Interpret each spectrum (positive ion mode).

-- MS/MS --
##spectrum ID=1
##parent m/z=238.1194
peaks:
> 108.0683 [9.4]
> 109.0755 [10.3] C6H9N2+
> 119.0602 [11.5] C7H7N2+
> 146.0827 [10.3] C9H10N2+•
> 147.0915 [51.9]
> 175.0870 [100.0] C10H11N2O+
> 176.0904 [10.0]
> 193.0973 [16.0] C10H13N2O2+
> 221.0921 [80.3] C11H13N2O3+
> 222.0952 [10.0]
Best ion formula, uncertain: C11H16N3O3+. This ion alone may not settle the call. Observed at 0.8 min.

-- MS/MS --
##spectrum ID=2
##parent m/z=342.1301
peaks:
> 130.0498 [100.0] C5H8NO3+
> 136.0397 [11.7] C7H6NO2+
> 136.0739 [11.7]
> 160.0371 [13.4]
> 192.0656 [19.4] C10H10NO3+
> 220.0610 [24.7] C11H10NO4+
> 237.0866 [36.6] C11H13N2O4+
> 248.0549 [25.1] C12H10NO5+
> 265.0826 [32.7] C12H13N2O5+
> 290.0680 [11.7]
Ion C14H20N3O7+, likely [M+NH4]+ of C14H16N2O7; structure open. Observed at 0.7 min.

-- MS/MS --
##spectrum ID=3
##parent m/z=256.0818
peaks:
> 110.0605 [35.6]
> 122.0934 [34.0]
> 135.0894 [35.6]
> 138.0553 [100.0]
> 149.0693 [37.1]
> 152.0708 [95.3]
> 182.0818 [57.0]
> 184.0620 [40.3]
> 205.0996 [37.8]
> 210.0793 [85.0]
The ion is C11H14NO6+. Observed at 1.2 min.

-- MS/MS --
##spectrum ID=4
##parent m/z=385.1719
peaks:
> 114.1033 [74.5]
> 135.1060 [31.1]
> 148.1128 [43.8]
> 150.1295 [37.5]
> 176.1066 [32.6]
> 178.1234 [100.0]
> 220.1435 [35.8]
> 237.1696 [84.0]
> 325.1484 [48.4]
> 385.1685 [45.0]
Small ions: 148.1128 C10H14N+. Observed at 1.2 min.

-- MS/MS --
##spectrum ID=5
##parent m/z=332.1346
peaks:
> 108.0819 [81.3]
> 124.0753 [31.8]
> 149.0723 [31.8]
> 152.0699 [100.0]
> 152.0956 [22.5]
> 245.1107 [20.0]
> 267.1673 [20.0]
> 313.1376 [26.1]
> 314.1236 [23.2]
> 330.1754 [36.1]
Best ion formula, uncertain: C14H22NO8+. A better scan would help confirm this. Observed at 0.7 min.

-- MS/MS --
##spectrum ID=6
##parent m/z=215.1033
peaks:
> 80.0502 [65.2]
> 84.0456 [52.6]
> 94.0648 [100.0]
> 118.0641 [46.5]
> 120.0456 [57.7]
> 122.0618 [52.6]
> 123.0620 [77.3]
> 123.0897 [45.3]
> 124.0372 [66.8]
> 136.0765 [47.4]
The ion is C9H15N2O4+. A better scan would help confirm this. Observed at 0.5 min.

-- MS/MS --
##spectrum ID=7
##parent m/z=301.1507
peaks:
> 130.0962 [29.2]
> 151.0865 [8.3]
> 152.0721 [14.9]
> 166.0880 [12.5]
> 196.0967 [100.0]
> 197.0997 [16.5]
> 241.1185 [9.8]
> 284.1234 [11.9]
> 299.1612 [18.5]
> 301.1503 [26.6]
Tentative formulas, best first: C12H21N4O5+, score 0.65. The first would be C12H20N4O5 as [M+H]+. If C12H21N4O5+: assigned ions: 284.1234 C12H18N3O5+, 241.1185 C11H17N2O4+, 196.0967 C10H14NO3+, 151.0865 C8H11N2O+, 130.0962 C5H12N3O+. Precursor loses NH3 to 284.1234. Observed at 0.9 min.

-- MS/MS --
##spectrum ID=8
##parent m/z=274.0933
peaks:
> 84.0446 [33.8] C4H6NO+
> 97.0290 [89.1] C5H5O2+
> 109.0284 [30.7] C6H5O2+
> 114.0547 [68.6] C5H8NO2+
> 130.0499 [80.6] C5H8NO3+
> 142.0497 [26.6] C6H8NO3+
> 154.0499 [56.2] C7H8NO3+
> 164.0708 [75.6] C9H10NO2+
> 192.0655 [100.0] C10H10NO3+
> 238.0710 [49.1] C11H12NO5+
Ion C11H16NO7+, likely [M+H]+ of C11H15NO7; structure open. Observed at 0.5 min.
Possible structures for C11H17NO8 [M+H-H2O]+ (probability): O=C(O)C1CCC(=O)N1CC1(O)OCC(O)C(O)C1O (0.08); N-Fructosyl pyroglutamate, O=C(O)C1CCC(=O)N1CC1(O)OC(CO)C(O)C1O (0.07); none of these (0.85)

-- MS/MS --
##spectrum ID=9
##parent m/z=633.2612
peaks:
> 194.0803 [19.1] C10H12NO3+
> 221.0914 [22.9] C11H13N2O3+
> 222.0754 [85.5] C11H12NO4+
> 223.0788 [22.0]
> 239.1024 [100.0] C11H15N2O4+
> 246.0751 [43.4] C13H12NO4+
> 263.1043 [32.0] C13H15N2O4+
> 264.0875 [94.7] C13H14NO5+
> 265.0894 [19.4]
> 299.1249 [72.2] C13H19N2O6+
Best ion formula, uncertain: C26H41N4O14+. Observed at 1.3 min.

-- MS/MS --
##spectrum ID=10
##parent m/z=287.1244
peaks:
> 132.0671 [56.4] C8H8N2+•
> 133.0744 [49.0]
> 145.0754 [31.4] C9H9N2+
> 149.0720 [35.0] C8H9N2O+
> 160.0626 [26.2] C9H8N2O+•
> 161.0704 [100.0] C9H9N2O+
> 162.0749 [27.3]
> 163.0873 [27.1] C9H11N2O+
> 191.0811 [34.0] C10H11N2O2+
> 203.0812 [38.2] C11H11N2O2+
Ion C12H19N2O6+, likely [M+H]+ of C12H18N2O6; structure open. A better scan would help confirm this. Observed at 0.9 min.

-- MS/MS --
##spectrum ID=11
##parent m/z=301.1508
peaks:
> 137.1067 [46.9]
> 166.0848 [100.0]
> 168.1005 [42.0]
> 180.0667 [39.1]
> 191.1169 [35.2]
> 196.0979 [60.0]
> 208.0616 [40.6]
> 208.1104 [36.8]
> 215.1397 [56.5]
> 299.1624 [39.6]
Tentative formulas, best first: C12H21N4O5+, score 0.15. Small ions: 137.1067 C8H13N2+. Observed at 0.9 min.

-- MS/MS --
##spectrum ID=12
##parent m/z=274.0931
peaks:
> 84.0446 [23.8] C4H6NO+
> 97.0286 [100.0] C5H5O2+
> 109.0280 [25.9] C6H5O2+
> 114.0547 [52.3] C5H8NO2+
> 130.0496 [85.0] C5H8NO3+
> 142.0492 [33.3] C6H8NO3+
> 154.0502 [48.4] C7H8NO3+
> 164.0706 [80.2] C9H10NO2+
> 192.0660 [98.3] C10H10NO3+
> 238.0711 [48.2] C11H12NO5+
Ion C11H16NO7+, likely [M+H]+ of C11H15NO7; structure open. Observed at 0.5 min.
Possible structures for C11H17NO8 [M+H-H2O]+ (probability): O=C(O)C1CCC(=O)N1CC1(O)OCC(O)C(O)C1O (0.08); N-Fructosyl pyroglutamate, O=C(O)C1CCC(=O)N1CC1(O)OC(CO)C(O)C1O (0.07); none of these (0.85)

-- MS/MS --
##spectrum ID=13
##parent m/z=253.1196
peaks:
> 121.0749 [40.6] C7H9N2+
> 133.0763 [49.3] C8H9N2+
> 145.0762 [97.1] C9H9N2+
> 146.0947 [93.2]
> 157.0766 [46.4] C10H9N2+
> 165.1021 [49.9] C9H13N2O+
> 171.0912 [50.5] C11H11N2+
> 192.1023 [49.9] C11H14NO2+
> 235.1077 [100.0] C12H15N2O3+
> 239.1395 [52.9]
Ion C12H17N2O4+, likely [M+H]+ of C12H16N2O4; structure open. A better scan would help confirm this. Observed at 0.8 min.
Possible structures for C12H16N2O4 [M+H]+ (probability): 1-(6-methyl-1H-benzimidazol-2-yl)butane-1,2,3,4-tetrol, Cc1ccc2nc(C(O)C(O)C(O)CO)[nH]c2c1 (0.24); 3-ethyl-2,5-pyrazinedipropanoic acid, CCc1nc(CCC(=O)O)cnc1CCC(=O)O (0.07); Palythazine, OCC1Cc2nc3c(nc2CO1)CC(CO)OC3 (0.03); none of these (0.66)

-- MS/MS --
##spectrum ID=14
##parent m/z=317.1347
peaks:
> 160.0395 [14.8] C9H6NO2+
> 160.0755 [15.0] C10H10NO+
> 178.0863 [55.3] C10H12NO2+
> 194.0815 [100.0] C10H12NO3+
> 204.0656 [18.7] C11H10NO3+
> 221.0921 [26.6] C11H13N2O3+
> 222.0763 [70.7] C11H12NO4+
> 236.0920 [20.1] C12H14NO4+
> 246.0760 [35.2] C13H12NO4+
> 264.0865 [31.2] C13H14NO5+
Best ion formula, uncertain: C13H21N2O7+. Observed at 1.3 min.

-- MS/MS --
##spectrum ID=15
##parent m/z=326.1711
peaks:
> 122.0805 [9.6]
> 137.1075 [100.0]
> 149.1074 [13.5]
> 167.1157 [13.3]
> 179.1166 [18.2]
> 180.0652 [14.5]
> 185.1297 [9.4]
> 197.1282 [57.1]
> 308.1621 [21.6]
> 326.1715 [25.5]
Tentative formulas, best first: C15H24N3O5+, score 0.86. The first would be C15H23N3O5 as [M+H]+. If C15H24N3O5+: fragment formulas: 308.1621 C15H22N3O4+, 197.1282 C10H17N2O2+, 185.1297 C9H17N2O2+, 180.0652 C9H10NO3+, 179.1166 C10H15N2O+, 149.1074 C9H13N2+, 137.1075 C8H13N2+, 122.0805 C4H12NO3+. Precursor loses H2O to 308.1621, C5H7NO3 to 197.1282. Observed at 1.3 min.

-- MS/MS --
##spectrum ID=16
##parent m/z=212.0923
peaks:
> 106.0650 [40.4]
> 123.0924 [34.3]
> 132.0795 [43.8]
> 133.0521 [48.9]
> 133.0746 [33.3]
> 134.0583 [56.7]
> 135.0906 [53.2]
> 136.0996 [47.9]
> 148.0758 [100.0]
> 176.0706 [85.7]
The ion is C10H14NO4+. Observed at 0.9 min.

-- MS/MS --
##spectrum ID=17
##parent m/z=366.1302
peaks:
> 179.0794 [38.4]
> 223.1082 [49.9] C11H15N2O3+
> 276.0976 [55.9] C13H14N3O4+
> 277.1164 [53.9] C14H17N2O4+
> 288.0992 [84.7]
> 304.1396 [38.6]
> 306.1048 [100.0]
> 330.1082 [43.8] C16H16N3O5+
> 348.1190 [40.6] C16H18N3O6+
> 364.1825 [35.8]
Ion C16H20N3O7+, likely [M+H]+ of C16H19N3O7; structure open. A better scan would help confirm this. Observed at 1.2 min.

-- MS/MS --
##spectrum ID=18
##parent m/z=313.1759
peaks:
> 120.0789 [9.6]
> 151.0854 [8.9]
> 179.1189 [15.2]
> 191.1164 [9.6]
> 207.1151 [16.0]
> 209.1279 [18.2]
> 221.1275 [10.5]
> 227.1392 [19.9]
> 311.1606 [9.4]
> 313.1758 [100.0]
Unassigned. Observed at 1.1 min.

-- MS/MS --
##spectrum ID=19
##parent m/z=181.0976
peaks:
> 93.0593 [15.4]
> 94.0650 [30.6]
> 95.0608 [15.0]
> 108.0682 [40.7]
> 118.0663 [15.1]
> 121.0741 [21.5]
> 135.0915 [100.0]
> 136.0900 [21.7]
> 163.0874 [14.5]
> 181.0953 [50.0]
Tentative formulas, best first: C9H13N2O2+, score 0.88. The first would be C9H12N2O2 as [M+H]+. If C9H13N2O2+: main product ions: 163.0874 C9H11N2O+, 118.0663 C8H8N+, 95.0608 C5H7N2+, 94.0650 C6H8N+. Precursor loses H2O to 163.0874. Observed at 1.4 min.

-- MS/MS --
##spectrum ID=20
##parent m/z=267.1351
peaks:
> 135.0909 [100.0]
> 136.0897 [21.3]
> 145.0788 [22.0]
> 163.0862 [46.0] C9H11N2O+
> 179.0769 [19.4]
> 189.1043 [26.2]
> 205.0973 [26.8] C11H13N2O2+
> 221.1294 [37.0] C12H17N2O2+
> 249.1233 [28.0] C13H17N2O3+
> 267.1347 [40.0] C13H19N2O4+ (precursor)
Best ion formula, uncertain: C13H19N2O4+. This ion alone may not settle the call. Observed at 1.5 min.

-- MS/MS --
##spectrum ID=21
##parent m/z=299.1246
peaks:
> 108.0448 [18.5] C6H6NO+
> 148.0749 [21.6] C9H10NO+
> 150.0921 [16.7] C9H12NO+
> 178.0860 [50.8] C10H12NO2+
> 194.0815 [100.0] C10H12NO3+
> 221.0926 [17.6] C11H13N2O3+
> 222.0761 [57.7] C11H12NO4+
> 236.0919 [22.6] C12H14NO4+
> 246.0754 [26.6] C13H12NO4+
> 264.0873 [27.6] C13H14NO5+
Best ion formula, uncertain: C13H19N2O6+. Observed at 1.3 min.

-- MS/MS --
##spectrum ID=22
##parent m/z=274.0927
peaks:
> 97.0282 [100.0] C5H5O2+
> 114.0538 [46.9] C5H8NO2+
> 130.0489 [78.7] C5H8NO3+
> 138.0544 [42.4] C7H8NO2+
> 154.0491 [64.7] C7H8NO3+
> 164.0710 [74.3] C9H10NO2+
> 192.0645 [96.1] C10H10NO3+
> 195.0782 [38.4]
> 238.0705 [45.0] C11H12NO5+
> 256.1296 [70.8]
Best ion formula, uncertain: C11H16NO7+. A better scan would help confirm this. Observed at 0.4 min.

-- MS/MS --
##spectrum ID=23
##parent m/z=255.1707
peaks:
> 109.0770 [92.7] C6H9N2+
> 121.0750 [58.3] C7H9N2+
> 125.1065 [100.0] C7H13N2+
> 133.0749 [62.8] C8H9N2+
> 135.0904 [92.2]
> 146.0827 [62.1]
> 163.0860 [60.0]
> 165.1018 [92.1] C9H13N2O+
> 199.1078 [67.1] C9H15N2O3+
> 237.1231 [58.9]
Best ion formula, uncertain: C13H23N2O3+. Observed at 0.7 min.

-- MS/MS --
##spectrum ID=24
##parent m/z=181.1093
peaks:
> 91.0547 [100.0]
> 95.0499 [40.4] C6H7O+
> 107.0492 [25.3]
> 119.0511 [51.4]
> 123.0440 [39.7]
> 136.0749 [43.1]
> 137.0708 [23.2] C7H9N2O+
> 139.0610 [24.0] C5H7N4O+
> 164.0818 [41.9] C8H10N3O+
> 181.1089 [88.2] C8H13N4O+ (precursor)
Best ion formula, uncertain: C8H13N4O+. Observed at 0.6 min.

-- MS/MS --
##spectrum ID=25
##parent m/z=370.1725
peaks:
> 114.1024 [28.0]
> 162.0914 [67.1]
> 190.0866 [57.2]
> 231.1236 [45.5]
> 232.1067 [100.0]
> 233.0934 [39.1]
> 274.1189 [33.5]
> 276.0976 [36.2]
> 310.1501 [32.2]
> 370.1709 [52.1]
Precursor loses C2H4O2 to 310.1501. Observed at 0.8 min.

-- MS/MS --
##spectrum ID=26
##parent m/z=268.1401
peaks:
> 114.1027 [34.9] C5H12N3+
> 135.0928 [12.6]
> 147.0913 [35.6]
> 161.1074 [15.0] C10H13N2+
> 190.0972 [26.7] C10H12N3O+
> 191.0816 [100.0] C10H11N2O2+
> 192.0875 [18.8]
> 205.0967 [13.4]
> 233.0922 [14.0]
> 234.0875 [25.2]
Best ion formula, uncertain: C11H18N5O3+. A better scan would help confirm this. Observed at 0.7 min.

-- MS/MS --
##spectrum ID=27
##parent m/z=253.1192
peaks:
> 145.0752 [100.0] C9H9N2+
> 146.0828 [78.3] C9H10N2+•
> 157.0762 [44.8] C10H9N2+
> 161.0704 [48.2] C9H9N2O+
> 171.0921 [41.8] C11H11N2+
> 174.0782 [57.7] C10H10N2O+•
> 175.0845 [50.0]
> 189.1032 [48.5] C11H13N2O+
> 207.1170 [41.2]
> 253.1204 [44.4] C12H17N2O4+ (precursor)
Ion C12H17N2O4+, likely [M+H]+ of C12H16N2O4; structure open. A better scan would help confirm this. Observed at 1.0 min.
Possible structures for C12H16N2O4 [M+H]+ (probability): 1-(6-methyl-1H-benzimidazol-2-yl)butane-1,2,3,4-tetrol, Cc1ccc2nc(C(O)C(O)C(O)CO)[nH]c2c1 (0.21); 3-ethyl-2,5-pyrazinedipropanoic acid, CCc1nc(CCC(=O)O)cnc1CCC(=O)O (0.06); Palythazine, OCC1Cc2nc3c(nc2CO1)CC(CO)OC3 (0.03); none of these (0.70)

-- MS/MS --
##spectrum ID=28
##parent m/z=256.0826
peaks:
> 84.0447 [27.2] C4H6NO+
> 107.0604 [7.1]
> 130.0498 [100.0] C5H8NO3+
> 133.0760 [4.7]
> 145.0753 [23.2]
> 146.0795 [5.2]
> 173.0711 [5.4]
> 191.0827 [6.0]
> 219.0768 [19.9]
> 220.0802 [6.9]
[M+H]+ of C11H13NO6; best candidate, uncertain: ribosylnicotinic acid, O=C([O-])c1ccc[n+](C2OC(CO)C(O)C2O)c1. A better scan would help confirm this. Observed at 0.5 min.
Possible structures for C11H13NO6 [M+H]+ (probability): ribosylnicotinic acid, O=C([O-])c1ccc[n+](C2OC(CO)C(O)C2O)c1 (0.58); none of these (0.42)

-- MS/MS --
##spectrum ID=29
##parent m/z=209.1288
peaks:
> 121.0757 [86.7] C7H9N2+
> 123.0905 [100.0] C7H11N2+
> 132.0669 [61.1] C8H8N2+•
> 135.0914 [71.7]
> 137.1087 [47.3]
> 147.0910 [67.1]
> 149.1070 [70.3] C9H13N2+
> 167.0811 [78.3] C8H11N2O2+
> 175.0845 [47.8]
> 209.1272 [97.6] C11H17N2O2+ (precursor)
Best ion formula, uncertain: C11H17N2O2+. Observed at 1.0 min.

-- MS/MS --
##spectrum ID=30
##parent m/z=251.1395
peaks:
> 137.0733 [11.1]
> 147.0922 [16.1]
> 159.0909 [40.7] C10H11N2+
> 165.1026 [13.6] C9H13N2O+
> 173.1060 [13.2] C11H13N2+
> 177.1012 [10.5] C10H13N2O+
> 191.1164 [13.0] C11H15N2O+
> 205.0972 [48.6] C11H13N2O2+
> 233.1294 [37.0] C13H17N2O2+
> 251.1391 [100.0] C13H19N2O3+ (precursor)
Ion C13H19N2O3+, likely [M+H]+ of C13H18N2O3; structure open. Observed at 1.0 min.

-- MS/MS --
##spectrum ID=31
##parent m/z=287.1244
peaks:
> 132.0684 [23.1] C8H8N2+•
> 137.0711 [30.6] C7H9N2O+
> 145.0755 [32.7] C9H9N2+
> 149.0685 [29.4]
> 150.0774 [23.0]
> 161.0710 [100.0] C9H9N2O+
> 163.0859 [25.4] C9H11N2O+
> 175.0865 [22.5] C10H11N2O+
> 191.0806 [52.3] C10H11N2O2+
> 209.1301 [29.1]
Ion C12H19N2O6+, likely [M+H]+ of C12H18N2O6; structure open. Observed at 1.0 min.
Possible structures (probability): OCC(O)C=Cc1cnc(C(O)C(O)C(O)CO)cn1 as [M+H]+ (0.30); OCC(O)C(O)C(O)c1cnc(CC=CC(O)O)cn1 as [M+H]+ (0.12); Deoxyfructosazine, OCC(O)C(O)Cc1cnc(C(O)C(O)C(O)CO)cn1 as [M+H-H2O]+ (0.08); none of these (0.50)

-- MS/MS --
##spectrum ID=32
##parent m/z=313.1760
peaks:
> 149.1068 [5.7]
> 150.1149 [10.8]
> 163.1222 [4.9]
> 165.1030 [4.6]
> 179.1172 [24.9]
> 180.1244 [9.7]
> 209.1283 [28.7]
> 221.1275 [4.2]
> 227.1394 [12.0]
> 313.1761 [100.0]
Tentative formulas, best first: C15H25N2O5+, score 0.44. Small ions: 149.1068 C9H13N2+. Observed at 1.1 min.

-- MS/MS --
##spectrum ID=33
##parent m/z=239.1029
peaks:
> 118.0655 [30.9] C8H8N+
> 120.0799 [27.6] C8H10N+
> 146.0607 [34.6] C9H8NO+
> 147.0689 [33.2] C9H9NO+•
> 148.0742 [76.1]
> 149.0789 [29.6]
> 150.0913 [27.1] C9H12NO+
> 192.0656 [100.0] C10H10NO3+
> 193.0956 [24.7] C10H13N2O2+
> 239.1049 [29.8] C11H15N2O4+ (precursor)
Ion C11H15N2O4+, likely [M+H]+ of C11H14N2O4; structure open. Observed at 1.3 min.

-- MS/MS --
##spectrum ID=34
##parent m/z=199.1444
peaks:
> 109.0766 [39.0] C6H9N2+
> 121.0758 [36.2] C7H9N2+
> 122.0807 [30.8]
> 133.0757 [52.1] C8H9N2+
> 134.0819 [31.3]
> 135.0899 [100.0]
> 137.1064 [63.1] C8H13N2+
> 151.1233 [50.5] C9H15N2+
> 163.0860 [27.3]
> 181.1326 [32.6] C10H17N2O+
Best ion formula, uncertain: C10H19N2O2+. Observed at 1.5 min.

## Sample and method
Source: Solanum tuberosum
Mass spectrometer: maXis Impact
Material: potato tuber
Strain: Mountain Rose
Method: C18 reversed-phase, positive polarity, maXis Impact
Flesh color: Red
Treatment: Chips
Title: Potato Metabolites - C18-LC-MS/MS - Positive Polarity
